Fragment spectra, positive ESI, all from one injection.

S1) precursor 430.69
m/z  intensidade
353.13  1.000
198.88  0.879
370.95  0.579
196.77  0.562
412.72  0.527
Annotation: Likely inorganic or metal-containing ion. It comes off at 1.3 min.

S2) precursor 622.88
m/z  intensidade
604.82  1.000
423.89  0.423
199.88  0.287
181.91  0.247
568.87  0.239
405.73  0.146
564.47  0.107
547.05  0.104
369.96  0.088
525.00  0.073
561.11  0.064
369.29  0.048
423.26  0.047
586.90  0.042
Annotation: Likely inorganic or metal-containing ion. It comes off at 14.7 min.

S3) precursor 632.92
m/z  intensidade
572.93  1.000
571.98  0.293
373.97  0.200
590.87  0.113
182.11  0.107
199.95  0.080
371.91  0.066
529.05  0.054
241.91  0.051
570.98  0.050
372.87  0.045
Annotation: Likely inorganic or metal-containing ion. It comes off at 15.9 min.

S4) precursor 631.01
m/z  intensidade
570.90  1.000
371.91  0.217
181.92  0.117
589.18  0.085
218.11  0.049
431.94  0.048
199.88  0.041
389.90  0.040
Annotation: Likely inorganic or metal-containing ion. It comes off at 15.9 min.

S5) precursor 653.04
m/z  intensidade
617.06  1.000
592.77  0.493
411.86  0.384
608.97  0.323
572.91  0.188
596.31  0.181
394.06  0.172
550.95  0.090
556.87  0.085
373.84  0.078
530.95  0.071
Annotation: Likely inorganic or metal-containing ion. It comes off at 16.0 min.

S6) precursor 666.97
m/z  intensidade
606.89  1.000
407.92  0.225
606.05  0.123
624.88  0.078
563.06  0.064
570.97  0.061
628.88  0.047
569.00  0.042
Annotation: Likely inorganic or metal-containing ion. It comes off at 16.5 min.

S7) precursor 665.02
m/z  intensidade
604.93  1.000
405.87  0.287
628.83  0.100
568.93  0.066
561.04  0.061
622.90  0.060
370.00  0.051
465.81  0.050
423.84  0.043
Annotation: Likely inorganic or metal-containing ion. It comes off at 16.6 min.

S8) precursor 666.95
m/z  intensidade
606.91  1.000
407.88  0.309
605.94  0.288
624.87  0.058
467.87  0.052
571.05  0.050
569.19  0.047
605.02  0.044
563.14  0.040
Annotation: Likely inorganic or metal-containing ion. It comes off at 16.6 min.

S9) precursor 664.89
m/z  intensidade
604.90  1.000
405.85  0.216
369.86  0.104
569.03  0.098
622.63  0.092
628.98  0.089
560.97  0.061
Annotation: Likely inorganic or metal-containing ion. It comes off at 16.7 min.

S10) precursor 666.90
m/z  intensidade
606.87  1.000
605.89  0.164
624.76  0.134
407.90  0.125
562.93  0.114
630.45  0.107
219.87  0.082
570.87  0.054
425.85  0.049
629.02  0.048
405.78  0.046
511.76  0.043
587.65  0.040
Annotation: Likely inorganic or metal-containing ion. It comes off at 16.7 min.

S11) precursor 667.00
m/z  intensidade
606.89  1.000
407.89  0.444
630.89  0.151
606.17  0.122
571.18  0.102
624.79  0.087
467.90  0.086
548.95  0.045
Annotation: Likely inorganic or metal-containing ion. It comes off at 16.8 min.

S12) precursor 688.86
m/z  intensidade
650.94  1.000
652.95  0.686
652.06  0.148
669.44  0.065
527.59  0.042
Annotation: Likely inorganic or metal-containing ion. It comes off at 16.8 min.

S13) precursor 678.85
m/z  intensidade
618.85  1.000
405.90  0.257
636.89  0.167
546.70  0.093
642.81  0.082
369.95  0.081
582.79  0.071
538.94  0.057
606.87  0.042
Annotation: Likely inorganic or metal-containing ion. It comes off at 17.4 min.

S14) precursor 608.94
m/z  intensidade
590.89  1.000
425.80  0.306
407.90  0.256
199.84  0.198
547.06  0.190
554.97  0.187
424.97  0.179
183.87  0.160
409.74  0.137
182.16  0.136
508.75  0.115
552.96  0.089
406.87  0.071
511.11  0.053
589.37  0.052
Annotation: Likely inorganic or metal-containing ion. It comes off at 18.0 min.

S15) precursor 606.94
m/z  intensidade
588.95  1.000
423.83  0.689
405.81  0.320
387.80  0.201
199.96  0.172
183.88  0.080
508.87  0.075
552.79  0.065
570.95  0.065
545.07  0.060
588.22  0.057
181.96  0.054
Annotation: Likely inorganic or metal-containing ion. It comes off at 18.1 min.

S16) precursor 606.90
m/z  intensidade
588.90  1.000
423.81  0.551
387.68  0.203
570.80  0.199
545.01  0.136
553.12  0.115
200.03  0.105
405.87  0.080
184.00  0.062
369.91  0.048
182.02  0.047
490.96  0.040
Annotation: Likely inorganic or metal-containing ion. It comes off at 18.1 min.

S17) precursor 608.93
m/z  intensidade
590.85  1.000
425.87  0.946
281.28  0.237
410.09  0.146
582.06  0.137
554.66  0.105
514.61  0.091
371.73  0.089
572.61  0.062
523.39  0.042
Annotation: Likely inorganic or metal-containing ion. It comes off at 18.2 min.

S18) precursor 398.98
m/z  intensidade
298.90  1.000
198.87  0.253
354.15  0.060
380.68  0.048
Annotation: Likely inorganic or metal-containing ion. It comes off at 18.3 min.

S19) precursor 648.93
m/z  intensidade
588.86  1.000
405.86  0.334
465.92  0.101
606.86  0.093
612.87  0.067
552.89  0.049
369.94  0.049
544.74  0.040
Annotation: Likely inorganic or metal-containing ion. It comes off at 19.5 min.

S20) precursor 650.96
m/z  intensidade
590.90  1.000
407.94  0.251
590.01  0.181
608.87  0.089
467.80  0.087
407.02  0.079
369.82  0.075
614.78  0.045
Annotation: Likely inorganic or metal-containing ion. It comes off at 19.5 min.

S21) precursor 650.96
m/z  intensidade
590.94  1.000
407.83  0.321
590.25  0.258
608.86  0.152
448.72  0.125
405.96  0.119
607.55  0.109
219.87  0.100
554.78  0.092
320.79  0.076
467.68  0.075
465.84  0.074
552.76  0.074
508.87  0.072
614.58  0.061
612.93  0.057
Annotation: Likely inorganic or metal-containing ion. It comes off at 19.7 min.

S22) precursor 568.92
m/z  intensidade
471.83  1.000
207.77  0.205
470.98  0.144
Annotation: Likely inorganic or metal-containing ion. It comes off at 20.2 min.

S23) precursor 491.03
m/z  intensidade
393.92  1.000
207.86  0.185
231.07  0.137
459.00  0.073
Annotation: Likely inorganic or metal-containing ion. It comes off at 20.3 min.

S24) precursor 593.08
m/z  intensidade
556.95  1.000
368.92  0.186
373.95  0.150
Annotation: Likely inorganic or metal-containing ion. It comes off at 22.2 min.

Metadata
Organism: Moorea producens
MS platform: TEMPUS TOF
Sample: extract: dichloromethane:methanol 2:1; strain: JHB; material: cyanobacterial crude extract
Dataset: Comparative genomics - PNAS - Moorea
Tags: Moorea, Marine Cyanobacteria
